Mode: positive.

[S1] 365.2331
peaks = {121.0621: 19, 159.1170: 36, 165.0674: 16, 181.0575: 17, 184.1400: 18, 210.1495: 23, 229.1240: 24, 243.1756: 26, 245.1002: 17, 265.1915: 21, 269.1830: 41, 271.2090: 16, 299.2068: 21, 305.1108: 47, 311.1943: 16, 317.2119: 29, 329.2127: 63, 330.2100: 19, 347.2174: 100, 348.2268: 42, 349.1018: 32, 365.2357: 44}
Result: Ion formula C21H33O5+; adduct and structure open. Some main peaks are unassigned, so the spectrum may be mixed. Retention 3.6 min.

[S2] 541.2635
peaks = {141.0173: 8, 149.1317: 19, 171.1194: 12, 175.1089: 13, 187.1116: (10, "C13H15O+"), 203.1037: 8, 225.1630: 11, 269.1920: (8, "C19H25O+"), 311.1975: 27, 312.2051: 8, 321.9352: 9, 329.2138: (81, "C21H29O3+"), 330.2186: 33, 347.2209: (100, "C21H31O4+ (C6H10O7 lost)"), 348.2258: 46, 365.2324: (87, "C21H33O5+ (C6H8O6 lost)"), 366.2532: 9, 498.4905: 11, 498.9911: 10, 505.2464: (10, "C27H37O9+ (2 H2O lost)"), 507.4940: 21, 519.5091: 10}
Result: Ion formula probably C27H41O11+. This scan alone may not settle the call. Confidence 0.82. Retention 3.6 min.
Candidates for C27H40O11 [M+H]+, with the chance of each: 0.11 CC12CCC(OC3OC(C(=O)O)C(O)C(O)C3O)CC1CCC1C2C(=O)CC2(C)C1CCC2(O)C(=O)CO; 0.89 something else

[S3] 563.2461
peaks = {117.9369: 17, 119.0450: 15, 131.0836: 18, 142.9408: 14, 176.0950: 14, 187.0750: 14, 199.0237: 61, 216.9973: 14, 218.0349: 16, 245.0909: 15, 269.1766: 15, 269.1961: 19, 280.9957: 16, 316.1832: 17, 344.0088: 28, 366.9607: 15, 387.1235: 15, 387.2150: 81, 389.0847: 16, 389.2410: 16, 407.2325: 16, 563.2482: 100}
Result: Ion formula probably C27H40NaO11+. This scan alone may not settle the call. Retention 3.6 min.

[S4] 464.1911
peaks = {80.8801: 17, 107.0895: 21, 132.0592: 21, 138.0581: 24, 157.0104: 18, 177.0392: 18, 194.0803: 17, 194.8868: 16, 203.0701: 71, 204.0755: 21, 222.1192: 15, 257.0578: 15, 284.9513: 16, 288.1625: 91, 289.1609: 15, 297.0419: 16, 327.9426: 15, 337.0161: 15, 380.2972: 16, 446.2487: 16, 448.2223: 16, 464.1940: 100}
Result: Ion formula probably C23H30NO9+. This scan alone may not settle the call. Some main peaks are unassigned, so the spectrum may be mixed. Retention 3.7 min.

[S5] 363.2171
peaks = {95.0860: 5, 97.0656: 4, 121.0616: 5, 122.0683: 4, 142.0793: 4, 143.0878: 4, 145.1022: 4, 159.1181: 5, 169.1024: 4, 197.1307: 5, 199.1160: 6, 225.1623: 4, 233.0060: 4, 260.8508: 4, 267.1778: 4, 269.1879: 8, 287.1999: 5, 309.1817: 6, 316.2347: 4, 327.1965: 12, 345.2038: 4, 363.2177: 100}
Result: C21H31O5+; most likely C21H30O5 as [M+H]+. No structure assigned. Retention 3.7 min.

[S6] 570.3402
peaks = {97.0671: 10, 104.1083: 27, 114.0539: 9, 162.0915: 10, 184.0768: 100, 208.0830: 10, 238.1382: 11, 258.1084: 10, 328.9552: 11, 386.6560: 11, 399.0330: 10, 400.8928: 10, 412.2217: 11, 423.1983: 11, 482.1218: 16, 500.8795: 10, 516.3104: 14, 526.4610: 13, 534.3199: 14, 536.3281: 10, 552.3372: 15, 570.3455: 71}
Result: Neutral losses: 2 H2O to 534.3199, 3 H2O to 516.3104. No formula scored well. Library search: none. Retention 3.7 min.

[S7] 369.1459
peaks = {104.1059: 8, 106.0669: 21, 120.0816: (10, "C8H10N+"), 155.0251: 18, 158.0574: 11, 172.0760: (8, "C11H10NO+ (C9H11NO4 lost)"), 176.0671: 8, 184.0515: (22, "C12H8O2+•"), 186.0547: (7, "C11H8NO2+ (C9H13NO3 lost)"), 200.0670: 26, 201.0267: 9, 201.0775: 8, 208.1164: 9, 212.0476: (70, "C13H8O3+•"), 214.0435: 22, 254.1193: (12, "C16H16NO2+ (C4H5NO3 lost)"), 315.1973: 8, 323.1338: 8, 331.1954: 10, 351.1325: 11, 367.2096: 11, 369.1476: (100, "C20H21N2O5+ (precursor)")}
Result: Ion formula probably C20H21N2O5+. Confidence 0.53. Retention 3.8 min.
Candidates for C20H20N2O5 [M+H]+, with the chance of each: 0.06 COC(=O)CCc1ccc(NC2CC(=O)N(c3ccc(O)cc3)C2=O)cc1; 0.06 COc1cc(NC(=O)Cn2c(C)cc3ccccc3c2=O)cc(OC)c1O (in silico); 0.03 COc1cc(NC(=O)Cn2c(C)cc3ccccc3c2=O)cc(O)c1OC (in silico); 0.85 something else

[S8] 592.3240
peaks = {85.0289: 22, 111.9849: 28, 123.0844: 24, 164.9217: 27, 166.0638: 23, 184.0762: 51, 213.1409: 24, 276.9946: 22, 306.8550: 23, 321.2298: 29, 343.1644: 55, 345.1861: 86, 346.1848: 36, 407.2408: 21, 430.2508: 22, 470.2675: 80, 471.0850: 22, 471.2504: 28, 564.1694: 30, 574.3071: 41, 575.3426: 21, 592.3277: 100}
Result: Ion formula probably C28H51NO10P+. This scan alone may not settle the call. Retention 3.9 min.

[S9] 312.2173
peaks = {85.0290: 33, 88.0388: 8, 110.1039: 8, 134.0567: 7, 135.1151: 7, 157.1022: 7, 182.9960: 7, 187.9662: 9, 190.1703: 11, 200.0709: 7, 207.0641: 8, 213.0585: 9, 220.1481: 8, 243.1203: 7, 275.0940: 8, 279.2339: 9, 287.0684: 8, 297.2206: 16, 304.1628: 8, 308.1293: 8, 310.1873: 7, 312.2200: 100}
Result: By mass alone: 88.0388 C3H6NO2+, 85.0290 C4H5O2+. No formula scored well. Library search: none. Retention 3.9 min.

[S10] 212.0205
peaks = {125.9833: 2, 135.0171: 3, 136.0208: 3, 140.9875: 2, 165.1281: 2, 165.9783: (7, "C7H4NS2+ (C2H6O lost)"), 167.9932: (40, "C7H6NS2+ (C2H4O lost)"), 168.9906: 3, 194.0103: (27, "C9H8NS2+ (H2O lost)"), 195.0141: 8, 206.0404: 2, 212.0217: (100, "C9H10NOS2+ (precursor)")}
Result: Tentatively 2-(1,3-benzothiazol-2-ylsulfanyl)ethanol, OCCSc1nc2ccccc2s1 (C9H9NOS2, [M+H]+). Likely class: Benzothiazoles. This scan alone may not settle the call. Confidence 0.56. Retention 4.0 min.
Candidates for C9H9NOS2 [M+H]+, with the chance of each: 0.56 2-(1,3-benzothiazol-2-ylsulfanyl)ethanol, OCCSc1nc2ccccc2s1; 0.44 something else

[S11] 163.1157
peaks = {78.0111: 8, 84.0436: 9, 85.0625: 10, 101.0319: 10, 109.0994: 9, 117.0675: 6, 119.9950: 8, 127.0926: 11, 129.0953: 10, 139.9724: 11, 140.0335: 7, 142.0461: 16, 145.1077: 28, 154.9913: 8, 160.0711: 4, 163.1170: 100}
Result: Ion formula probably C8H19OS+. This scan alone may not settle the call. Retention 4.0 min.

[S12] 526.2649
peaks = {102.0923: (8, "C5H12NO+"), 173.1358: 7, 183.0887: 7, 184.0831: (8, "C5H14NO6+"), 221.0871: 7, 229.1648: 8, 230.9219: 8, 234.9375: 7, 240.1841: 8, 241.1944: (9, "C18H25+"), 287.2037: 17, 323.2208: (7, "C19H31O4+"), 347.8692: 7, 350.1802: (19, "C15H28NO8+ (C11H12O2 lost)"), 350.2331: (100, "C20H32NO4+ (C6H8O6 lost)"), 351.1838: 8, 351.2350: 20, 351.2954: 10, 364.0782: 8, 414.3167: 9, 448.0000: 11, 518.2797: 9}
Result: Ion formula probably C26H40NO10+. Confidence 0.76. Retention 4.0 min.

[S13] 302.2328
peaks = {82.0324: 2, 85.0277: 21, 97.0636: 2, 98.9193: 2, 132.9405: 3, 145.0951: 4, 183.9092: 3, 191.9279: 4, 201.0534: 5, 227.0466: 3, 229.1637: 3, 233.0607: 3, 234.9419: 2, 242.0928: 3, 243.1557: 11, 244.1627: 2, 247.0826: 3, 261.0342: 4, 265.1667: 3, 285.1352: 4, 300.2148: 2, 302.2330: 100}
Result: Ion formula probably C16H32NO4+. This scan alone may not settle the call. Retention 4.0 min.

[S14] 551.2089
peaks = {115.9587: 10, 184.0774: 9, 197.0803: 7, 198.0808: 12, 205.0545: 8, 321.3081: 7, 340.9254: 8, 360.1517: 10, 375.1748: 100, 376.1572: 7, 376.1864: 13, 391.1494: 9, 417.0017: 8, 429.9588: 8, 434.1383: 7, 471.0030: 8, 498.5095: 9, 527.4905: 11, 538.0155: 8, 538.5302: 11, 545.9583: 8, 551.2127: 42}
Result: Ion formula probably C25H36NaO12+. This scan alone may not settle the call. Retention 4.1 min.

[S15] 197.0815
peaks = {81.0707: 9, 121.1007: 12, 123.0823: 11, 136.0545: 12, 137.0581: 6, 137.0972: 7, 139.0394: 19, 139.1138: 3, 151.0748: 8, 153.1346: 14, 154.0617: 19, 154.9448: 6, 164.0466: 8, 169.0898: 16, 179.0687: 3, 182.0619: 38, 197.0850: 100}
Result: By mass alone: 137.0972 C9H13O+, 121.1007 C9H13+, 81.0707 C6H9+. No formula scored well. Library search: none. Retention 4.1 min.

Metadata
Organism or sample type: Homo sapiens
Acquired on: maXis 4G
Preparation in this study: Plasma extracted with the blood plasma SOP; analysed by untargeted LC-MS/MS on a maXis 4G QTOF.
Clinical group: healthy
Material: blood plasma
Data set: Nobel twin study blood plasma
